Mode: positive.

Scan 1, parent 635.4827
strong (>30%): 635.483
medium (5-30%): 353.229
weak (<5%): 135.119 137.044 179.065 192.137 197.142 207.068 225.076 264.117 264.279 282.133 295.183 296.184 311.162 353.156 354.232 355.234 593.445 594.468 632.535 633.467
Ion C36H68NaO7+, likely [M+Na]+ of C36H68O7; structure open. This scan alone may not settle the call. tR 9.3 min.
Fragment ions: 135.119 C10H15+; 137.044 C4H9O5+; 207.068 C11H11O4+; 353.229 C18H34NaO5+; 593.445 C33H62NaO7+ loss of C3H6; 635.483 C36H68NaO7+ (precursor)

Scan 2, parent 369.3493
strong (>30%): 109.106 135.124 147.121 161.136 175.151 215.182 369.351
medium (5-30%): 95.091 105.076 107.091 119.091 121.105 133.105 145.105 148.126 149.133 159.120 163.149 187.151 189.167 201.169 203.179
Tentative composition C27H45+. Some main peaks are unassigned, so the spectrum may be mixed. tR 9.2 min.

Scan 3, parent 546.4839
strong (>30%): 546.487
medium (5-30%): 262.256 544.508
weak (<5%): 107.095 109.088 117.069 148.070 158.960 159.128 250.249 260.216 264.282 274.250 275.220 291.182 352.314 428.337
Probably Cer 35:4;O2, C35H63NO3, as [M+H]+. tR 9.2 min.

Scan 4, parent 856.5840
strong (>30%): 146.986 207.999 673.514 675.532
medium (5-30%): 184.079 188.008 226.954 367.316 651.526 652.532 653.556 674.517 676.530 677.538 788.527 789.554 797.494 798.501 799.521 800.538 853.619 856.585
Ion C48H84NNaO8P+, likely [M+Na]+ of C48H84NO8P; structure open. Likely class: Glycerophospholipids. This scan alone may not settle the call. tR 9.6 min.
Fragment ions: 146.986 C4H4O4P+; 188.008 C4H8NNaO4P+; 207.999 C3H8NNaO6P+; 856.585 C48H84NNaO8P+ (precursor)

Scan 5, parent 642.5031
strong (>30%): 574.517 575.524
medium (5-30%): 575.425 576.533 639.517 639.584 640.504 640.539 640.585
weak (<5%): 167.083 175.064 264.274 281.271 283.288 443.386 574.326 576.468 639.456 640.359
Reads as inorganic or metal-containing ion. This scan alone may not settle the call. tR 9.7 min.

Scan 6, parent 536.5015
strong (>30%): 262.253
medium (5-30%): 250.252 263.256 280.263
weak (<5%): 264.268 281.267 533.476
Tentatively the lipid Cer 34:2;O2 (C34H65NO3, [M+H]+). tR 9.0 min.
Fragment ions: 250.252 C17H32N+; 262.253 C18H32N+; 264.268 C18H34N+; 280.263 C18H34NO+

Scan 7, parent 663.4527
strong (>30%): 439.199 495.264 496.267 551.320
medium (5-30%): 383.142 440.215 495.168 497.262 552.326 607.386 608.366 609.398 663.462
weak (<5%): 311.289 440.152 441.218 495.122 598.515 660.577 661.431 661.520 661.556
Tentative composition C42H64O4P+. Some main peaks are unassigned, so the spectrum may be mixed. tR 9.8 min.

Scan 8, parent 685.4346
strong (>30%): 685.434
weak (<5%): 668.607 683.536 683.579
The ion is C42H63NaO4P+. Another ion of the same compound would help confirm this. tR 9.8 min.

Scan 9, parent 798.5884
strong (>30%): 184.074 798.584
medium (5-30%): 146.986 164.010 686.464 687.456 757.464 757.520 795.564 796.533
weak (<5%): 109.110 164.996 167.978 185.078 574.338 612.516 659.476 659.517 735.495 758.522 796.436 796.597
Tentative composition C45H83NO8P+. The selected precursor is its M+2 isotope peak. tR 9.7 min.

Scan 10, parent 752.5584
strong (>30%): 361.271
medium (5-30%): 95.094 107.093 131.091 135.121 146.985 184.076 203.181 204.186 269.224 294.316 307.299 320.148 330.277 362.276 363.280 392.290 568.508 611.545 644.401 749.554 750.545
The ion is C43H79NO7P+. tR 9.3 min.

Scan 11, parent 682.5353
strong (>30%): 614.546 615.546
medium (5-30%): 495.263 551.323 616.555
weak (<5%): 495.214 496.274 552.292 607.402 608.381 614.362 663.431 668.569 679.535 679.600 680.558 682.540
Reads as inorganic or metal-containing ion. tR 10.0 min.

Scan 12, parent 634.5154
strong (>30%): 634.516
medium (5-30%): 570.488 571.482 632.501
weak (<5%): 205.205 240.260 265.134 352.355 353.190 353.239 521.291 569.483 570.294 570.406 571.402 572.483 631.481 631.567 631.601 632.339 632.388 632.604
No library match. Ranked ion formulas (unconfirmed): C35H73NO6P+, score 0.25. tR 9.0 min.

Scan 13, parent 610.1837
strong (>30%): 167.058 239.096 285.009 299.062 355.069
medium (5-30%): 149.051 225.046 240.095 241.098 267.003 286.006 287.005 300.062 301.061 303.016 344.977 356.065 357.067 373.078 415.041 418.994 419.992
Reads as siloxane background ion. tR 9.8 min.

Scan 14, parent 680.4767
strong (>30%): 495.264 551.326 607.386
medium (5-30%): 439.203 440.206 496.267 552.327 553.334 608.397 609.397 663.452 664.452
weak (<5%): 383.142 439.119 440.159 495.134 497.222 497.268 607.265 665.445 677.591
Tentative composition C42H67NO4P+. tR 9.8 min.

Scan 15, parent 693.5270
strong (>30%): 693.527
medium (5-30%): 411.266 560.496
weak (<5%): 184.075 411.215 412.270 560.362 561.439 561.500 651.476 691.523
Reads as inorganic or metal-containing ion. This scan alone may not settle the call. tR 9.4 min.

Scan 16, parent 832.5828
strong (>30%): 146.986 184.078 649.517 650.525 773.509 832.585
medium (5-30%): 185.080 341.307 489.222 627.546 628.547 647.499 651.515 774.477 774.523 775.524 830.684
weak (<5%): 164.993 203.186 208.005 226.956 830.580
Tentative composition C46H84NNaO8P+. Likely class: Glycerophospholipids. tR 9.9 min.
Fragment ions: 146.986 C4H4O4P+; 184.078 C12H10NO+; 341.307 C21H41O3+; 773.509 C43H75NaO8P+ loss of C3H9N; 832.585 C46H84NNaO8P+ (precursor)

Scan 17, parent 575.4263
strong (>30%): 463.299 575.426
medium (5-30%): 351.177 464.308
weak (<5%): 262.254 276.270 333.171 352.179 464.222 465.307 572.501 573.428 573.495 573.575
Tentative composition C33H60NaO6+. This scan alone may not settle the call. tR 9.3 min.

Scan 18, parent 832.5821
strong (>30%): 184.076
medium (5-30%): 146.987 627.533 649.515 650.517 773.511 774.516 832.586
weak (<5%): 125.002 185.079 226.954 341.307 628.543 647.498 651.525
Tentative composition C46H84NNaO8P+. Likely class: Glycerophospholipids. tR 9.4 min.
Fragment ions: 184.076 C12H10NO+; 773.511 C43H75NaO8P+ loss of C3H9N; 832.586 C46H84NNaO8P+ (precursor)

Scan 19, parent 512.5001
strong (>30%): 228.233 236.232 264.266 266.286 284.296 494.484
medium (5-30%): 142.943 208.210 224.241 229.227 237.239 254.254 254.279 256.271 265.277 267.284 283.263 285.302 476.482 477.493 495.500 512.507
Ion C32H66NO3+, likely [M+H]+ of C32H65NO3; structure open. Likely class: Sphingolipids. tR 9.1 min.
Fragment ions: 228.233 C14H30NO+; 266.286 C18H36N+; 283.263 C18H35O2+; 284.296 C18H38NO+; 476.482 C32H62NO+ loss of 2 H2O; 512.507 C32H66NO3+ (precursor)

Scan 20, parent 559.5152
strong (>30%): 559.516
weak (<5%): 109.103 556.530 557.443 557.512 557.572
The ion is C34H68N2NaO2+. Another ion of the same compound would help confirm this. tR 9.8 min.

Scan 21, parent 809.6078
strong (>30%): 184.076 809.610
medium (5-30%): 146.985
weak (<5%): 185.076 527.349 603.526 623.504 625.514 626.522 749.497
Tentatively the lipid PC 34:1;O2 (C42H82NO10P, [M+NH4]+). tR 9.7 min.
Fragment ions: 146.985 C4H4O4P+; 184.076 C12H10NO+; 527.349 C24H52N2O8P+; 625.514 C36H69N2O6+; 809.610 C42H86N2O10P+ (precursor)

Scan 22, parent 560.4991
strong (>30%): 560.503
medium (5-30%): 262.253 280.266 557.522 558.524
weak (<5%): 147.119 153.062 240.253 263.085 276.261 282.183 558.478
Tentatively the lipid Cer 36:4;O2 (C36H65NO3, [M+H]+). tR 9.7 min.

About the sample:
Source given for the study: animalia
Mass spectrometer: maXis
Preparation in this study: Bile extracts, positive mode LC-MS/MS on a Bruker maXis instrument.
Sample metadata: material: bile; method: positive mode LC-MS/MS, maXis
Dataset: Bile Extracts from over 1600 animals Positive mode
Tags: Bile Acids, Animals, Bile Salts
Repository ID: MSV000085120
